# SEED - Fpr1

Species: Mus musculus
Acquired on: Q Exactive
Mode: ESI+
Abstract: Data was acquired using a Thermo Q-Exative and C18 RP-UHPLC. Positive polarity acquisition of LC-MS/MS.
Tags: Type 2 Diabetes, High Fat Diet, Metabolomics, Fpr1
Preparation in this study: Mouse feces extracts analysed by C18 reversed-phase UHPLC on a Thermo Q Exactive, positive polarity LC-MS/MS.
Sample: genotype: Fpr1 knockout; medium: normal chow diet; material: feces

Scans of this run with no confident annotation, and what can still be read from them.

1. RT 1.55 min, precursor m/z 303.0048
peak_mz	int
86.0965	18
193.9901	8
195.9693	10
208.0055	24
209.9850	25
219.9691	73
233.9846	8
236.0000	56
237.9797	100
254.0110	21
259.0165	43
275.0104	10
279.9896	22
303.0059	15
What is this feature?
Probably not a sample metabolite as such: iron adduct ion, FeC12H11N2O4+.

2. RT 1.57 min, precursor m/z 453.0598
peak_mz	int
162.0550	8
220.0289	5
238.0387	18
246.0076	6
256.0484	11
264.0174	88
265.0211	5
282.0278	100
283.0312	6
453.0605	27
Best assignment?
Tentative formulas, best first: C18H17N2O10S+ 0.24.

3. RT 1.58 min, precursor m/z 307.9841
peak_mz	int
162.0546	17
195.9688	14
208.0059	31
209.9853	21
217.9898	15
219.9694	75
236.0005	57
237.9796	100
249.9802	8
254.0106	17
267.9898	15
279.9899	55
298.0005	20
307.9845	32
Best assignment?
Probably not a sample metabolite as such: iron adduct ion, FeC11H10NO6+.

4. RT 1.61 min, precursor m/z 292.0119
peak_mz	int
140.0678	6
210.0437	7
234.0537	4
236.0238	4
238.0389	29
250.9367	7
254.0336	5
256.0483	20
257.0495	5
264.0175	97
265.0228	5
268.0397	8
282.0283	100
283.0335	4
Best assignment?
Likely metal adduct ion.

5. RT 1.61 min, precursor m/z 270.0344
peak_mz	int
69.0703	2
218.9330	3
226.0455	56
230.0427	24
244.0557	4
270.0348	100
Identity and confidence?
Neutral losses: CO2 to 226.0455. Tentative formulas, best first: C5H14NNaO8P+ 0.61. Top candidate: [M+Na]+ of C5H14NO8P. If C5H14NNaO8P+: fragments: 230.0427 C5H13NO7P+, 226.0455 C4H14NNaO6P+, 69.0703 C5H9+.

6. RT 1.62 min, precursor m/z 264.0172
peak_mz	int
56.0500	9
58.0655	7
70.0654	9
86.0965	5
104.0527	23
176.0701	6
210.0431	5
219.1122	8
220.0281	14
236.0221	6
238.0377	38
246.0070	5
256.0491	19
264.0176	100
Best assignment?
Neutral losses: H2O to 246.0070, CO to 236.0221, CO2 to 220.0281. Small ions: 70.0654 C4H8N+, 58.0655 C3H8N+, 56.0500 C3H6N+. Commonly read as 70.0654 (proline immonium), though other structures fit.

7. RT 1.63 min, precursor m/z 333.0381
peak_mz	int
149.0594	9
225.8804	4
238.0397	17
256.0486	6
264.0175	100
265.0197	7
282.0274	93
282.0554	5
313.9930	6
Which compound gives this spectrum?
Tentative formulas, best first: C11H13N2O8S+ 0.65. Top candidate: [M+H]+ of C11H12N2O8S. If C11H13N2O8S+: fragment formulas: 264.0175 C8H10NO7S+, 149.0594 C9H9O2+.

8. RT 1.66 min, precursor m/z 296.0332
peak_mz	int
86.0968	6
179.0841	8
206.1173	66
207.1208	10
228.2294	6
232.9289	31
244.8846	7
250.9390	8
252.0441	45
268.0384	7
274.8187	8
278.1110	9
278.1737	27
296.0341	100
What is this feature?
Neutral losses: CO to 268.0384, CO2 to 252.0441. Small ions: 86.0968 C5H12N+.

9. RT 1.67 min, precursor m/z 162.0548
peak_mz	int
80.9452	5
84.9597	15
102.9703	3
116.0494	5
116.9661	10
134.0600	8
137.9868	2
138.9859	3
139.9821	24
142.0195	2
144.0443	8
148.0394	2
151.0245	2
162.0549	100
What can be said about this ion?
Probably not a sample metabolite as such: magnesium adduct ion, MgC3H12N3OS+.

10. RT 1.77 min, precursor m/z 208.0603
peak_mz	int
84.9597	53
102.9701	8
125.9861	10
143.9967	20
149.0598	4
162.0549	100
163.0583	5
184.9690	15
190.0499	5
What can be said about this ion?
Probably not a sample metabolite as such: calcium adduct ion, CaC4H14N3O4+.

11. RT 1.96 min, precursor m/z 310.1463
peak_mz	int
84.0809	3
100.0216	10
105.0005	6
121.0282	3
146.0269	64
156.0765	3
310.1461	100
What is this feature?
Tentative formulas, best first: C16H24NO3S+ 0.84. Top candidate: [M+H]+ of C16H23NO3S. If C16H24NO3S+: peaks explained: 146.0269 C5H8NO2S+, 121.0282 C7H5O2+, 105.0005 C3H5O2S+, 100.0216 C4H6NS+, 84.0809 C5H10N+.

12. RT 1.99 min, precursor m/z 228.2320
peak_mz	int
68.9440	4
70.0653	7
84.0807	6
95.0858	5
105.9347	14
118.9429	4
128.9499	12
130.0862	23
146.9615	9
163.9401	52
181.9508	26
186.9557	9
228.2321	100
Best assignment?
Likely inorganic or metal-containing ion.

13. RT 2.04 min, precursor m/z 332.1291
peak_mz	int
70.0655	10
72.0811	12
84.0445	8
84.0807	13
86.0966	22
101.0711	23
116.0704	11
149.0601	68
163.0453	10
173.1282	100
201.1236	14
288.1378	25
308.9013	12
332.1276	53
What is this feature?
Small ions: 116.0704 C5H10NO2+, 101.0711 C4H9N2O+, 86.0966 C5H12N+, 84.0807 C5H10N+, 84.0445 C4H6NO+, 72.0811 C4H10N+, 70.0655 C4H8N+. Commonly read as 86.0966 (leucine or isoleucine immonium), though other structures fit.

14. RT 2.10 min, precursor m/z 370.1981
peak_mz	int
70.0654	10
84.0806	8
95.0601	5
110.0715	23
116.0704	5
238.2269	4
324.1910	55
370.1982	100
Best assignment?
Ion C17H28N3O6+, likely [M+H]+ of C17H27N3O6; structure open. Likely class: Carboxylic acids and derivatives.
Ranked candidates for C17H27N3O6 [M+H]+: O=C(O)CCCCCCCCC(O)C(=O)NC(Cc1cnc[nH]1)C(=O)O (in silico), p=9% | O=C(O)CCCCCCCC(O)CC(=O)NC(Cc1cnc[nH]1)C(=O)O (in silico), p=5% | none of these, p=86%
Peak assignments: m/z 370.1982 C17H28N3O6+ precursor | m/z 324.1910 C16H26N3O4+ loss of CH2O2 | m/z 238.2269 C14H28N3+ | m/z 116.0704 C5H10NO2+ | m/z 110.0715 C5H8N3+ | m/z 95.0601 C5H7N2+ | m/z 84.0806 C5H10N+ | m/z 70.0654 C4H8N+

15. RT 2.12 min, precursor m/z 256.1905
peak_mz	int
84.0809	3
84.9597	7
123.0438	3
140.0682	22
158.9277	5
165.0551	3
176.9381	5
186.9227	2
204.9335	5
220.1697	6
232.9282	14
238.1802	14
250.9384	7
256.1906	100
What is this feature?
Composition C14H26NO3+; not identified further. A better scan would help confirm this.

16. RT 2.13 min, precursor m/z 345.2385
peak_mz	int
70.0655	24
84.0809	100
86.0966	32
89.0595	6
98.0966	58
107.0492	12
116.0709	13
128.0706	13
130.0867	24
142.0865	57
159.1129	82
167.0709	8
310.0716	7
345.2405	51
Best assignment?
Tentative formulas, best first: C17H33N2O5+ 0.69. Top candidate: [M+H]+ of C17H32N2O5. If C17H33N2O5+: assigned ions: 167.0709 C9H11O3+, 159.1129 C7H15N2O2+, 142.0865 C7H12NO2+, 130.0867 C6H12NO2+, 128.0706 C6H10NO2+, 116.0709 C5H10NO2+, 107.0492 C7H7O+, 98.0966 C6H12N+, 86.0966 C5H12N+, 84.0809 C5H10N+, 70.0655 C4H8N+.

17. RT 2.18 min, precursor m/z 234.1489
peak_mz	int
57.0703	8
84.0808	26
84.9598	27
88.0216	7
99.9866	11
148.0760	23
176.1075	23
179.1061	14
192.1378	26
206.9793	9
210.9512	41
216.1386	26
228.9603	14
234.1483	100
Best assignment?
Composition C14H20NO2+; not identified further.
Peak assignments: m/z 234.1483 C14H20NO2+ precursor | m/z 216.1386 C14H18NO+ loss of H2O | m/z 192.1378 C12H18NO+ loss of C2H2O | m/z 179.1061 C11H15O2+ loss of C3H5N | m/z 176.1075 C11H14NO+ loss of C3H6O | m/z 148.0760 C9H10NO+ loss of C5H10O | m/z 84.0808 C5H10N+ | m/z 57.0703 C4H9+

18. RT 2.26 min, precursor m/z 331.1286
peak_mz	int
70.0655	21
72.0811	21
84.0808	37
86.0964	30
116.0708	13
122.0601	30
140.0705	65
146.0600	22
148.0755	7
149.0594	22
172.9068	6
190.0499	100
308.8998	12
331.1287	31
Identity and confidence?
Tentative formulas, best first: C17H19N2O5+ 0.88. Top candidate: [M+H]+ of C17H18N2O5. If C17H19N2O5+: fragments: 190.0499 C10H8NO3+, 149.0594 C9H9O2+, 148.0755 C9H10NO+, 146.0600 C9H8NO+, 140.0705 C7H10NO2+, 122.0601 C7H8NO+, 116.0708 C5H10NO2+, 86.0964 C5H12N+, 84.0808 C5H10N+, 72.0811 C4H10N+, 70.0655 C4H8N+.

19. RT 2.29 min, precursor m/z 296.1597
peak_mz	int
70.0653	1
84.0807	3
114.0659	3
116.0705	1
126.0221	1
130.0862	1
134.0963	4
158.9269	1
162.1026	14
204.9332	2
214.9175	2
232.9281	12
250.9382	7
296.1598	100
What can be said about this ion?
Likely inorganic or metal-containing ion. A better scan would help confirm this.

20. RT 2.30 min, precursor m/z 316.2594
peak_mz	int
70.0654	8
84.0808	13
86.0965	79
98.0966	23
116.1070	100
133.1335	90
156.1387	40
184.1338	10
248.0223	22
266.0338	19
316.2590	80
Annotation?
Ion C16H34N3O3+, likely [M+H]+ of C16H33N3O3; structure open. A better scan would help confirm this.
Peak assignments: m/z 316.2590 C16H34N3O3+ precursor | m/z 184.1338 C10H18NO2+ | m/z 156.1387 C9H18NO+ | m/z 133.1335 C6H17N2O+ | m/z 116.1070 C6H14NO+ | m/z 98.0966 C6H12N+ | m/z 86.0965 C5H12N+ | m/z 84.0808 C5H10N+ | m/z 70.0654 C4H8N+

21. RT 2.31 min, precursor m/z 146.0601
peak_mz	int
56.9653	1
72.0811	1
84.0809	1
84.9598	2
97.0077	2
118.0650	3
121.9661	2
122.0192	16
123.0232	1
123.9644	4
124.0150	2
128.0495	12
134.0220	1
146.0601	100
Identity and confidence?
Composition C9H8NO+; not identified further.

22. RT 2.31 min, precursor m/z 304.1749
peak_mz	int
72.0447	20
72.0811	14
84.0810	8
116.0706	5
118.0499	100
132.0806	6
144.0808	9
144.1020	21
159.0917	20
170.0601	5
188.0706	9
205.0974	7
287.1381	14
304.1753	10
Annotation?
Ion formula probably C14H26NO6+.
Ranked candidates for C14H25NO6 [M+H]+: CC(C)(C)OC(=O)CN(CC(=O)O)CC(=O)OC(C)(C)C, p=23% | none of these, p=77%
Peak assignments: m/z 304.1753 C14H26NO6+ precursor | m/z 188.0706 C11H10NO2+ | m/z 144.1020 C7H14NO2+ | m/z 144.0808 C10H10N+ | m/z 132.0806 C9H10N+ | m/z 118.0499 C4H8NO3+ | m/z 116.0706 C5H10NO2+ | m/z 84.0810 C5H10N+ | m/z 72.0811 C4H10N+ | m/z 72.0447 C3H6NO+

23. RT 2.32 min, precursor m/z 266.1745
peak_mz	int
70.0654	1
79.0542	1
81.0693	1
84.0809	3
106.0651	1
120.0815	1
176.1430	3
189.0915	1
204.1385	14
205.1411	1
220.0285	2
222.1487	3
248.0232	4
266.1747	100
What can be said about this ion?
Composition C15H24NO3+; not identified further. A better scan would help confirm this.
Peak assignments: m/z 266.1747 C15H24NO3+ precursor | m/z 222.1487 C13H20NO2+ loss of C2H4O | m/z 204.1385 C13H18NO+ loss of C2H6O2 | m/z 189.0915 C12H13O2+ loss of C3H11NO | m/z 176.1430 C12H18N+ loss of C3H6O3 | m/z 120.0815 C8H10N+ | m/z 106.0651 C7H8N+ | m/z 84.0809 C5H10N+ | m/z 81.0693 C6H9+ | m/z 79.0542 C6H7+ | m/z 70.0654 C4H8N+

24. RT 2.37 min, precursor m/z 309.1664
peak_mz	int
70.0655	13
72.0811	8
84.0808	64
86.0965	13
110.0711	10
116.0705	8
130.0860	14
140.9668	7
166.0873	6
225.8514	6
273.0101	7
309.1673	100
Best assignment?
Small ions: 130.0860 C6H12NO2+, 116.0705 C5H10NO2+, 110.0711 C5H8N3+, 86.0965 C5H12N+, 84.0808 C5H10N+, 72.0811 C4H10N+, 70.0655 C4H8N+. Commonly read as 110.0711 (histidine immonium), 86.0965 (leucine or isoleucine immonium), 84.0808 (lysine or pipecolate immonium), though other structures fit. Tentative formulas, best first: C13H21N6O3+ 0.28; C13H29N2O2S2+ 0.10.

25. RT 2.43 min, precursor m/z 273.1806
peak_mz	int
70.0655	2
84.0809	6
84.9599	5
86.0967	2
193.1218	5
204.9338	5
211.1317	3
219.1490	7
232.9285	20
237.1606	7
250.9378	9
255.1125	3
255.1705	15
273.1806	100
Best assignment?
Ion formula probably C13H25N2O4+. A better scan would help confirm this.

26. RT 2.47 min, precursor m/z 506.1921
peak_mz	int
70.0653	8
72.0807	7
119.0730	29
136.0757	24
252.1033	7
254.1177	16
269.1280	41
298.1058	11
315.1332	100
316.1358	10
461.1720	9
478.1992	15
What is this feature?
Ion formula probably C27H28N3O7+. Likely class: Carboxylic acids and derivatives.
Ranked candidates for C27H27N3O7 [M+H]+: NC1Cc2ccc(O)c(c2)Oc2ccc(cc2)CC(C(=O)O)NC(=O)C(Cc2ccc(O)cc2)NC1=O (in silico), p=12% | none of these, p=88%
Peak assignments: m/z 478.1992 C26H28N3O6+ loss of CO | m/z 461.1720 C26H25N2O6+ loss of CH3NO | m/z 315.1332 C17H19N2O4+ | m/z 298.1058 C14H18O7+• | m/z 269.1280 C16H17N2O2+ | m/z 254.1177 C16H16NO2+ | m/z 136.0757 C8H10NO+ | m/z 119.0730 C8H9N+• | m/z 72.0807 C4H10N+ | m/z 70.0653 C4H8N+

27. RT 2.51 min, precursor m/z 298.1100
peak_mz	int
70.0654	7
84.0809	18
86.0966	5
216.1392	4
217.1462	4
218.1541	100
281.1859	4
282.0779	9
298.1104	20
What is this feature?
Neutral losses: SO3 to 218.1541. Tentative formulas, best first: C14H20NO4S+ 0.70. Top candidate: [M+H]+ of C14H19NO4S. If C14H20NO4S+: main product ions: 218.1541 C14H20NO+, 216.1392 C14H18NO+, 86.0966 C5H12N+, 84.0809 C5H10N+, 70.0654 C4H8N+.

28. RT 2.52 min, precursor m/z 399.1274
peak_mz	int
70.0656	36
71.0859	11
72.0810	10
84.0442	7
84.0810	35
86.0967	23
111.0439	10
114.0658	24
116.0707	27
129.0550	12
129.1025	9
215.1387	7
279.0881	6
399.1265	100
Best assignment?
[M+Na]+ of C17H20N4O6; best candidate, uncertain: Riboflavin, Cc1cc2nc3c(=O)[nH]c(=O)nc-3n(CC(O)C(O)C(O)CO)c2cc1C. Likely class: Pteridines and derivatives. This ion alone may not settle the call.
Peak assignments: m/z 399.1265 C17H20N4NaO6+ precursor | m/z 279.0881 C15H11N4O2+ | m/z 129.1025 C6H13N2O+ | m/z 129.0550 C6H9O3+ | m/z 116.0707 C5H10NO2+ | m/z 114.0658 C4H8N3O+ | m/z 111.0439 C6H7O2+ | m/z 86.0967 C5H12N+ | m/z 84.0810 C5H10N+ | m/z 84.0442 C4H6NO+ | m/z 72.0810 C4H10N+ | m/z 71.0859 C5H11+ | m/z 70.0656 C4H8N+

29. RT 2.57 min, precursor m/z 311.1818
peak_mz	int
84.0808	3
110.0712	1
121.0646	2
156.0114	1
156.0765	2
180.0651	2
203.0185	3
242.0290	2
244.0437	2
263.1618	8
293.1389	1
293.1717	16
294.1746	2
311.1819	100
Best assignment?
Neutral losses: H2O to 293.1717. Tentative formulas, best first: C13H23N6O3+ 0.77. Top candidate: [M+H]+ of C13H22N6O3. If C13H23N6O3+: peaks explained: 293.1717 C13H21N6O2+, 263.1618 C12H19N6O+, 180.0651 C9H10NO3+, 156.0765 C6H10N3O2+, 121.0646 C8H9O+, 110.0712 C5H8N3+, 84.0808 C5H10N+.
